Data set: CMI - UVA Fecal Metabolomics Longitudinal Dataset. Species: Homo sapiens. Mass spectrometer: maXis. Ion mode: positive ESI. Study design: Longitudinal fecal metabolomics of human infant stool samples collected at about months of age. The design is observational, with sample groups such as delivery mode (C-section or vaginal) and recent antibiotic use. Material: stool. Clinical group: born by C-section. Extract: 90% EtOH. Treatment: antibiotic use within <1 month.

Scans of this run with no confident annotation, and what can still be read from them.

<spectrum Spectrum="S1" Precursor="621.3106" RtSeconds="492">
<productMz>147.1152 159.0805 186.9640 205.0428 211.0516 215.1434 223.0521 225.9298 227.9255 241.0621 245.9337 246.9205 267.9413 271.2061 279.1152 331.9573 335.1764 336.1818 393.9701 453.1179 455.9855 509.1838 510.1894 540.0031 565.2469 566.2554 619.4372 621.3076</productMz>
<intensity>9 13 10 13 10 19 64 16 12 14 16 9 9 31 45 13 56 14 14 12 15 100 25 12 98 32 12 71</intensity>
<annotation>"" "C11H11O+" "" "" "C10H12O3P+" "C15H19O+" "C11H12O3P+" "" "" "C11H14O4P+" "" "" "" "" "" "" "C19H28O3P+" "" "" "" "" "C25H35O7P2+" "" "" "C29H43O7P2+" "C29H44O7P2+•" "" "C33H51O7P2+ precursor"</annotation>
</spectrum>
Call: C33H51O7P2+; most likely C33H50O7P2 as [M+H]+. No structure assigned. This scan alone may not settle the call. (p = 0.89)

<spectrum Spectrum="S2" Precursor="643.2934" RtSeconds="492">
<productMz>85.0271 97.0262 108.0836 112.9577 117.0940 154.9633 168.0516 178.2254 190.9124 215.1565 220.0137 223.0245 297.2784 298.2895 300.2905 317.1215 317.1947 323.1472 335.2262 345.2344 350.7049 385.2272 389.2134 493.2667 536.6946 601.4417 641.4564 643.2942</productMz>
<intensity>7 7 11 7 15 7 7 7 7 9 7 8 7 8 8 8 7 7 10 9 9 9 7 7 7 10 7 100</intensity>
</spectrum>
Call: Tentative composition C33H50NaO7P2+. Another ion of the same compound would help confirm this.

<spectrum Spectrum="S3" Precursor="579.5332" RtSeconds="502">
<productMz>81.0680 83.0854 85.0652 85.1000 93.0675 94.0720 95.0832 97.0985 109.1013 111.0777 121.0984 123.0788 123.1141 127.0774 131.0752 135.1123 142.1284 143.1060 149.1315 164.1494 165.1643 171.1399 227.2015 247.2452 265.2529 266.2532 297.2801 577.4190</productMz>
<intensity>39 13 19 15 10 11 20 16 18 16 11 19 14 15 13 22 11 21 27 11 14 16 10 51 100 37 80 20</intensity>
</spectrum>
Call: Tentative composition C37H71O4+. This scan alone may not settle the call. Much of the strong signal is not assigned to this ion.

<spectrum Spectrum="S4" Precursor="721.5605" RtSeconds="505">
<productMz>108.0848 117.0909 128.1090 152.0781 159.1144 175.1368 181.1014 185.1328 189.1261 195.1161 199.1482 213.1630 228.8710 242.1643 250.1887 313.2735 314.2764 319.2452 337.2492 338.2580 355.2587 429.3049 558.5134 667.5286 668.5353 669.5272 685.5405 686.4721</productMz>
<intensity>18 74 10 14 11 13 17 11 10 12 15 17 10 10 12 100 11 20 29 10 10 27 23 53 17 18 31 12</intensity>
<annotation>"" "C6H13O2+" "" "" "" "" "C14H13+" "C14H17+" "C13H17O+" "C15H15+" "C15H19+" "C16H21+" "" "" "" "C19H37O3+" "" "" "" "" "" "" "C41H66+•" "C43H71O5+" "C43H72O5+•" "C39H73O8+" "C43H73O6+" ""</annotation>
</spectrum>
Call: Tentative composition C43H77O8+. (p = 0.80)

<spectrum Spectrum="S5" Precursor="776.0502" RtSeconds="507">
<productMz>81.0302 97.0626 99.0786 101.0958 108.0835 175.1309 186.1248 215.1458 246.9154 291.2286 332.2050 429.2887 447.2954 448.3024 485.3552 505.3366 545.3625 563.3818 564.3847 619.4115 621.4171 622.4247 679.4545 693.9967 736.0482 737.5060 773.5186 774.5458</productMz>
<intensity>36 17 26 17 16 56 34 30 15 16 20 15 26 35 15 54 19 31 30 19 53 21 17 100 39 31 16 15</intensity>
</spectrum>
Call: Small ions: 101.0958 C6H13O+. No formula scored well. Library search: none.

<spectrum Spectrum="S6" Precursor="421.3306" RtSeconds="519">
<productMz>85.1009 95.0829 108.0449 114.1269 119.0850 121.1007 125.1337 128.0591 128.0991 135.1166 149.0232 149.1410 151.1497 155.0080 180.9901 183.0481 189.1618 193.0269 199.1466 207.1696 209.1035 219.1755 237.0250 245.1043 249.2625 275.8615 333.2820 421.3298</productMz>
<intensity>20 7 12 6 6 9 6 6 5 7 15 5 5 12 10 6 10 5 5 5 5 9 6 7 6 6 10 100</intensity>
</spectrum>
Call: Tentative composition C26H45O4+.

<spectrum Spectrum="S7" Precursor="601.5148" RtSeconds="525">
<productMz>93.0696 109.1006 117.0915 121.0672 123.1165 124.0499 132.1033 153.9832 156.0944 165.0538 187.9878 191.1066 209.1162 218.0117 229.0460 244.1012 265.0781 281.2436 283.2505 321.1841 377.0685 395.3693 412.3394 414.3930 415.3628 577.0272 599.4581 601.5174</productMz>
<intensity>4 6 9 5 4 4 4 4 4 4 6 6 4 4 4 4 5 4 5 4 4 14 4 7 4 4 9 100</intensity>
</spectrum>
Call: Tentative composition C37H70NaO4+. Another ion of the same compound would help confirm this.

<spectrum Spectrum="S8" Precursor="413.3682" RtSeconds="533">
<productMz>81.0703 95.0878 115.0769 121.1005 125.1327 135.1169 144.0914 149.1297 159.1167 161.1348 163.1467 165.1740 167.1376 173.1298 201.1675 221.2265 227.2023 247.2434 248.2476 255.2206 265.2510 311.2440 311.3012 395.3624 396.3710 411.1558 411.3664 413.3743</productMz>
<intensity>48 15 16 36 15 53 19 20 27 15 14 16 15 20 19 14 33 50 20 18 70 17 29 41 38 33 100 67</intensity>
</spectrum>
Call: Small ions: 159.1167 C12H15+, 135.1169 C10H15+, 125.1327 C9H17+, 121.1005 C9H13+. No formula scored well. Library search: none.

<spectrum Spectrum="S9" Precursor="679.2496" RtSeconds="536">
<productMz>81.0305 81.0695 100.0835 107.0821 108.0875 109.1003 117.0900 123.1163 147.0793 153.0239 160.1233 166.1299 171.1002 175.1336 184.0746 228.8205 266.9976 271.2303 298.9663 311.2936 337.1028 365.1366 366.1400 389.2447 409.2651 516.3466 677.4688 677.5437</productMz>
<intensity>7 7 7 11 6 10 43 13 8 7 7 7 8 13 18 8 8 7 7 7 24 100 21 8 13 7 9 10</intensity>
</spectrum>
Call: Small ions: 123.1163 C9H15+, 81.0695 C6H9+. No formula scored well. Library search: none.

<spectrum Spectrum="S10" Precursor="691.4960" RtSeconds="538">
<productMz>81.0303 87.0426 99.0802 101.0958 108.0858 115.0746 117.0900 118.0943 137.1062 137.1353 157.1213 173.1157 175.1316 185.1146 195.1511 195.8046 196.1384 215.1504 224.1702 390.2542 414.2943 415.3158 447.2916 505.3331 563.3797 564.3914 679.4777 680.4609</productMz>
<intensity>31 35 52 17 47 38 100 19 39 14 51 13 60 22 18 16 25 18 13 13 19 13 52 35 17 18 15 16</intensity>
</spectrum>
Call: Small ions: 101.0958 C6H13O+, 99.0802 C6H11O+. No formula scored well. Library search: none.

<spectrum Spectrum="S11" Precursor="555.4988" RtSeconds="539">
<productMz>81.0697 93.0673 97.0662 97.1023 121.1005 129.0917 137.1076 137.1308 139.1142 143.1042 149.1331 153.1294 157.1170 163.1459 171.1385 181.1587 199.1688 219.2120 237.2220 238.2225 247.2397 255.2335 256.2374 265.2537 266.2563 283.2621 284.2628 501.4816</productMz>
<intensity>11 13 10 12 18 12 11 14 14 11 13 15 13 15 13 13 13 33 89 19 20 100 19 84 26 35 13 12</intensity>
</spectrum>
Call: Tentative composition C34H67O5+. This scan alone may not settle the call.

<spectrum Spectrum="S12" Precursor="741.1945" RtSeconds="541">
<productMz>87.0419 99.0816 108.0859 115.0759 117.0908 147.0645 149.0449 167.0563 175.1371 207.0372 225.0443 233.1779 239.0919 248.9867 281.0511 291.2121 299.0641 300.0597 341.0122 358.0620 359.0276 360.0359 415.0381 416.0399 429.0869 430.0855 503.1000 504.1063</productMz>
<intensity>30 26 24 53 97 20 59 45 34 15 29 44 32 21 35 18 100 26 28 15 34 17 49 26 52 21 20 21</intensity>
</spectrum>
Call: Small ions: 167.0563 C6H7N4O2+, 117.0908 C6H13O2+. No formula scored well. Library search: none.

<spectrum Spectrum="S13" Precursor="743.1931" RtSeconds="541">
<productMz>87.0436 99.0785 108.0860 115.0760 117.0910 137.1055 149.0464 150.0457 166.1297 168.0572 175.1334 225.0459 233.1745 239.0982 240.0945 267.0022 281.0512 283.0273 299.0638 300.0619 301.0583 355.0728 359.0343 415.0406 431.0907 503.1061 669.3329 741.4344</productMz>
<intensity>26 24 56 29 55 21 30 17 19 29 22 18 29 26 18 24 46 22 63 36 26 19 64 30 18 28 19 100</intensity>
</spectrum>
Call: Small ions: 117.0910 C6H13O2+, 87.0436 C4H7O2+. No formula scored well. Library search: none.

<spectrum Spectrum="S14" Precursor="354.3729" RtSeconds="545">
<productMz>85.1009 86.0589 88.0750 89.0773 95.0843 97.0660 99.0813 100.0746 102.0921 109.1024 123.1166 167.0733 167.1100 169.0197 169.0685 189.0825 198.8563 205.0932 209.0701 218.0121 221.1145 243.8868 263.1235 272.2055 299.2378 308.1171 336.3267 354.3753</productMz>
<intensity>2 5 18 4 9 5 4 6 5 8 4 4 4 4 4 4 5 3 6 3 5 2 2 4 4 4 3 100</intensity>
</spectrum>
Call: Small ions: 123.1166 C9H15+, 88.0750 C4H10NO+, 85.1009 C6H13+. No formula scored well. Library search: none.

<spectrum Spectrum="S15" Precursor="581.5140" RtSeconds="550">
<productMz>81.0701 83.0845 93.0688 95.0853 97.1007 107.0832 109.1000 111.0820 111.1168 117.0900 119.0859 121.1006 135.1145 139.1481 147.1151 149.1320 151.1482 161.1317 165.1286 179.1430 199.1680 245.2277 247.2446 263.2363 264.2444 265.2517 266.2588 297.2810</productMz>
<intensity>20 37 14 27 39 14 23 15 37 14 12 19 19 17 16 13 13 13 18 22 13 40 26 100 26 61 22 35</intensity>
<annotation>"C6H9+" "C6H11+" "C7H9+" "C7H11+" "C7H13+" "" "C8H13+" "" "C8H15+" "C6H13O2+" "C9H11+" "C9H13+" "" "C10H19+" "" "C11H17+" "C11H19+" "C12H17+" "" "C12H19O+" "C12H23O2+" "" "" "C18H31O+" "" "C18H33O+" "" ""</annotation>
</spectrum>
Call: C36H69O5+; most likely C36H68O5 as [M+H]+. No structure assigned. (p = 0.75).
Structure candidates for C36H68O5 [M+H]+, most likely first: [(Z,12R)-12-hydroxyoctadec-9-enoyl] 12-hydroxyoctadecanoate, CCCCCCC(O)CC=CCCCCCCCC(=O)OC(=O)CCCCCCCCCCC(O)CCCCCC (0.36) | 12-[(Z,12R)-12-hydroxyoctadec-9-enoyl]oxyoctadecanoic acid, CCCCCCC(O)CC=CCCCCCCCC(=O)OC(CCCCCC)CCCCCCCCCCC(=O)O (0.11) | 10-[(E)-17-carboxyheptadec-6-en-9-yl]oxyoctadecanoic acid, CCCCCC=CCC(CCCCCCCCC(=O)O)OC(CCCCCCCC)CCCCCCCCC(=O)O (0.03) | not listed (0.50)

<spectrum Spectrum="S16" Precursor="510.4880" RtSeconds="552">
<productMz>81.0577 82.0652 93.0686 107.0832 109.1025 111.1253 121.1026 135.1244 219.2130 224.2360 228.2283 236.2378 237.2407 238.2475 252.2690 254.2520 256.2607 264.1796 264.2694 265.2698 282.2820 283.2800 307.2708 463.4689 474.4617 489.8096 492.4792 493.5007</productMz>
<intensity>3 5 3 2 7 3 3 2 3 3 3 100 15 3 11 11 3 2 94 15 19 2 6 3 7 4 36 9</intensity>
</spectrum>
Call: Ion formula C32H64NO3+; adduct and structure open. This scan alone may not settle the call.

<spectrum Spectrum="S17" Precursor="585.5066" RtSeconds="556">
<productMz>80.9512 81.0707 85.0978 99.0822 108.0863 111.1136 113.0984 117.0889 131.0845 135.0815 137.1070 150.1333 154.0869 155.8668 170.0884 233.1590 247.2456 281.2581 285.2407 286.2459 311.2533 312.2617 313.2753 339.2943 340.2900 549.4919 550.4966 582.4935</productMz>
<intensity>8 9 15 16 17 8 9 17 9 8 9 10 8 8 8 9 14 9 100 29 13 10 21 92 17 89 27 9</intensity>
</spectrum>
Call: Small ions: 137.1070 C8H13N2+. No formula scored well. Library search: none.

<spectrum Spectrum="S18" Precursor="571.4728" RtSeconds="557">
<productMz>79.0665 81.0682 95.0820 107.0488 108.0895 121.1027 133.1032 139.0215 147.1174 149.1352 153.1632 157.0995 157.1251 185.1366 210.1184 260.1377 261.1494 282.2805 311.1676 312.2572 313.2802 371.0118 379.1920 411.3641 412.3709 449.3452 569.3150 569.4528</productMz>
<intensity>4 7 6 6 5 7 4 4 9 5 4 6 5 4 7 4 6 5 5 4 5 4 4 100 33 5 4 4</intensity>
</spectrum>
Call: Tentative composition C37H63O4+.

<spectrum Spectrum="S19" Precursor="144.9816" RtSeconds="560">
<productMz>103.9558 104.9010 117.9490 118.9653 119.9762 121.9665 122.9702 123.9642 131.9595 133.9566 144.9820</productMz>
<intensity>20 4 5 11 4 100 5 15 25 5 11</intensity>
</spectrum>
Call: Reads as inorganic or metal-containing ion. (p = 0.80)
